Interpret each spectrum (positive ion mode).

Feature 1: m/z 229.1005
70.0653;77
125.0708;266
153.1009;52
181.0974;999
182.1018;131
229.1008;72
[M+H]+ of C10H16N2O2S; a weak lead is cyclo(methionylpropyl), CSCCC1NC(=O)C2CCCN2C1=O or something close to it. (p = 0.60). Eluted at 83 s.
Ranked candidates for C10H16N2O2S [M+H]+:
  0.60 cyclo(methionylpropyl), CSCCC1NC(=O)C2CCCN2C1=O
  0.40 something else
Annotated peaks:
  70.0653: C4H8N+
  125.0708: C6H9N2O+
  181.0974: C9H13N2O2+ (CH4S lost)
  229.1008: C10H17N2O2S+ precursor

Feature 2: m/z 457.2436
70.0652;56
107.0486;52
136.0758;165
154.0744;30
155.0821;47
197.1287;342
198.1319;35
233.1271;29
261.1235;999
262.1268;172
[M+H]+ of C24H32N4O5; a weak lead is Mabetailiamide, CC(C)C1NC(=O)C2CCCN2C(=O)C(Cc2ccc(O)cc2)NC(=O)C2CCCN2C1=O or something close to it. Likely class: Carboxylic acids and derivatives. (p = 0.60). Eluted at 104 s.
Ranked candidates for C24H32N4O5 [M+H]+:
  0.60 Mabetailiamide, CC(C)C1NC(=O)C2CCCN2C(=O)C(Cc2ccc(O)cc2)NC(=O)C2CCCN2C1=O
  0.40 something else
Annotated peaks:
  70.0652: C4H8N+
  107.0486: C7H7O+
  136.0758: C8H10NO+
  155.0821: C7H11N2O2+
  197.1287: C10H17N2O2+
  261.1235: C14H17N2O3+

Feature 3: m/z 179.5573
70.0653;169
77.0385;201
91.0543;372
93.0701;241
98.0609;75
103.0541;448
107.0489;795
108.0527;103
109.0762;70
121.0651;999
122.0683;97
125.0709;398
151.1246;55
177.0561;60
No confident formula. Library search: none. Eluted at 117 s.

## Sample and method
Organism or sample type: Burkholderia
Instrument: impact
Time: 48 h
Treatment: untreated control
Medium: LB
Extract: ethyl acetate
Study: Burkholderia trimethoprim LB
Accession: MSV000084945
